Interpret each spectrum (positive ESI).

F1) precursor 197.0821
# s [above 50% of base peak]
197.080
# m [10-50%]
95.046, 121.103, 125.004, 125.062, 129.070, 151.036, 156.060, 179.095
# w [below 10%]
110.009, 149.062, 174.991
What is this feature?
The ion is C10H13O4+. A better scan would help confirm this. It comes off at 2.5 min.

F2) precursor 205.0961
# s [above 50% of base peak]
188.070 [C11H10NO2+ (loss of NH3)]
# m [10-50%]
189.073, 205.096 [C11H13N2O2+ precursor]
# w [below 10%]
117.016, 131.072, 132.075, 144.043, 146.058, 158.001, 159.004, 159.089, 160.077, 161.076, 170.056, 171.059, 186.850, 190.081
What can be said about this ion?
[M+H]+ of C11H12N2O2, probably Tryptophan, NC(Cc1c[nH]c2ccccc12)C(=O)O. Likely class: Indoles and derivatives. A better scan would help confirm this. Confidence 0.79. It comes off at 1.8 min.
Chance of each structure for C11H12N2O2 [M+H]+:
Tryptophan, NC(Cc1c[nH]c2ccccc12)C(=O)O (0.79)
something else (0.21)

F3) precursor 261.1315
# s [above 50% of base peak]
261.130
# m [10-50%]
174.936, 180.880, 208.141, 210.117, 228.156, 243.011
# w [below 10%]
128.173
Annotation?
Best ion formula, uncertain: C10H22NaO6+. Another ion of the same compound would help confirm this. It comes off at 2.1 min.

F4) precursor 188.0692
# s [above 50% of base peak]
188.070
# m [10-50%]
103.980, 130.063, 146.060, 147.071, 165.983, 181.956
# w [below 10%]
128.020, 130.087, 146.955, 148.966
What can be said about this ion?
The ion is C11H10NO2+. A better scan would help confirm this. It comes off at 1.7 min.

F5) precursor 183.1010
# s [above 50% of base peak]
183.101 [C10H15O3+ precursor]
# m [10-50%]
93.070 [C7H9+ (loss of C3H6O3)], 96.057, 99.043 [C5H7O2+ (loss of C5H8O)], 115.985, 123.080 [C8H11O+ (loss of C2H4O2)], 125.058 [C7H9O2+ (loss of C3H6O)], 141.961, 147.043, 159.977, 165.091 [C10H13O2+ (loss of H2O)], 173.116
# w [below 10%]
177.976
Which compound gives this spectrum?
Ion C10H15O3+, likely [M+H]+ of C10H14O3; structure open. Confidence 0.73. It comes off at 2.2 min.
Chance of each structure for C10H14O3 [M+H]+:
1,3,3-trimethyl-2-oxabicyclo[2.2.2]octane-5,8-dione, CC12CC(=O)C(C(=O)C1)C(C)(C)O2 (0.14)
spiro[1,3-dioxolane-2,5'-bicyclo[4.2.0]octane]-2'-one, O=C1CCC2(OCCO2)C2CCC12 (0.07)
4-(2,8-dioxabicyclo[3.2.1]octan-1-yl)but-3-en-2-one, CC(=O)C=CC12CCC(CCO1)O2 (0.05)
something else (0.74)

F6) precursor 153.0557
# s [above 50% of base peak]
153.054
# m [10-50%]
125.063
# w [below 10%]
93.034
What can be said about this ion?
Best ion formula, uncertain: C8H9O3+. A better scan would help confirm this. It comes off at 2.6 min.

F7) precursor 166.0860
# s [above 50% of base peak]
120.080 [C8H10N+ phenylalanine immonium], 166.086 [C9H12NO2+ precursor]
# w [below 10%]
84.958, 91.054, 103.055 [C8H7+ (loss of CH5NO2)], 120.978, 121.081, 125.985, 131.051, 143.976, 149.058, 149.958, 156.964, 162.003, 163.019
Best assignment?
Phenylalanine, NC(Cc1ccccc1)C(=O)O; C9H11NO2, [M+H]+. No standard was run. Likely class: Carboxylic acids and derivatives. A better scan would help confirm this. Confidence 0.91. It comes off at 0.8 min.
Chance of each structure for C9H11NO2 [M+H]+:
Phenylalanine, NC(Cc1ccccc1)C(=O)O (0.91)
something else (0.09)

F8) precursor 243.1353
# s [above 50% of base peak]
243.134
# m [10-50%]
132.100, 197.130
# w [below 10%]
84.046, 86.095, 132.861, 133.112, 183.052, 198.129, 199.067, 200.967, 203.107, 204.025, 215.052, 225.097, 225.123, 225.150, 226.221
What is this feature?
The ion is C11H19N2O4+. A better scan would help confirm this. It comes off at 2.5 min.

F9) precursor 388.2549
# s [above 50% of base peak]
371.227 [C16H35O9+ (loss of NH3)]
# m [10-50%]
89.060 [C4H9O2+ (*CCOCCO)], 207.137 [C13H19O2+], 373.224, 388.256 [C16H38NO9+ precursor]
# w [below 10%]
95.085 [C7H11+], 107.090, 114.062, 131.068, 133.082, 135.119, 145.104, 189.046, 191.039, 209.157, 211.134 [C12H19O3+], 221.138, 225.141, 260.882, 303.113, 309.191 [C14H29O7+ (*CCOCCOCCOCCOCCOCCOCCO)], 327.047, 351.147, 372.231, 383.842, 386.207
What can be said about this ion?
[M+NH4]+ of C16H34O9, probably Octaethylene glycol, OCCOCCOCCOCCOCCOCCOCCOCCO. Likely class: Organooxygen compounds. A better scan would help confirm this. Confidence 0.85. It comes off at 2.6 min.
Chance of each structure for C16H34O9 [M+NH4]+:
Octaethylene glycol, OCCOCCOCCOCCOCCOCCOCCOCCO (0.85)
something else (0.15)

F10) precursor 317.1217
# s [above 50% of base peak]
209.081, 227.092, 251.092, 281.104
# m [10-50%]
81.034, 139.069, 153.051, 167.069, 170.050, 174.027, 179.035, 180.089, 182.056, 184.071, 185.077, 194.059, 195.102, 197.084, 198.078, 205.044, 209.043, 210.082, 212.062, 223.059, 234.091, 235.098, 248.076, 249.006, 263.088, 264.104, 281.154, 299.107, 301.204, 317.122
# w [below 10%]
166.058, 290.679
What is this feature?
Best ion formula, uncertain: C14H21O8+. It comes off at 2.5 min.

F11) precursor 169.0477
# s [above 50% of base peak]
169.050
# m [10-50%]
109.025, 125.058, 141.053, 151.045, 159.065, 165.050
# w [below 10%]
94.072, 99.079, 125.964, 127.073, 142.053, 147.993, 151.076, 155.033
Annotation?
Neutral losses: CO to 141.053, CO2 to 125.058. Formula: undetermined. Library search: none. It comes off at 2.3 min.

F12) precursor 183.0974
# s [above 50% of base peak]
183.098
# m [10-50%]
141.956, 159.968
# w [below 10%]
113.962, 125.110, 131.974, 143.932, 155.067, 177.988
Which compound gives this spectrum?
Likely inorganic or metal-containing ion. Confidence 0.80. It comes off at 1.8 min.

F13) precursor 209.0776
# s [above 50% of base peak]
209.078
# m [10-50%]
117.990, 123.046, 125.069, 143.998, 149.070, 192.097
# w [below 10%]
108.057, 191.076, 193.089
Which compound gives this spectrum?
Best ion formula, uncertain: C9H14NaO4+. A better scan would help confirm this. It comes off at 2.6 min.

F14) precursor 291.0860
# s [above 50% of base peak]
139.038 [C7H7O3+], 291.085 [C15H15O6+ precursor]
# m [10-50%]
111.048, 123.044 [C7H7O2+], 149.062, 289.103
# w [below 10%]
113.086, 127.075 [C7H11O2+], 152.044, 179.070 [C10H11O3+], 189.054 [C11H9O3+], 207.146, 243.045, 263.090 [C14H15O5+ (loss of CO)], 273.078 [C15H13O5+ (loss of H2O)], 289.146
Identity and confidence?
Ion C15H15O6+, likely [M+H]+ of C15H14O6; structure open. Confidence 0.72. It comes off at 2.3 min.

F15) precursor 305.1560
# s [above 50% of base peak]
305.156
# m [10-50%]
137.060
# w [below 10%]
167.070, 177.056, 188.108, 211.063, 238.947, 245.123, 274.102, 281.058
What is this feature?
The ion is C12H26NaO7+. Another ion of the same compound would help confirm this. It comes off at 2.3 min.

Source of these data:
Organism: Homo sapiens
MS platform: maXis
Preparation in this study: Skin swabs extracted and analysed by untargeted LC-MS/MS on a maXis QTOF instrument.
This injection: material: skin swab; clinical group: psoriasis
Study: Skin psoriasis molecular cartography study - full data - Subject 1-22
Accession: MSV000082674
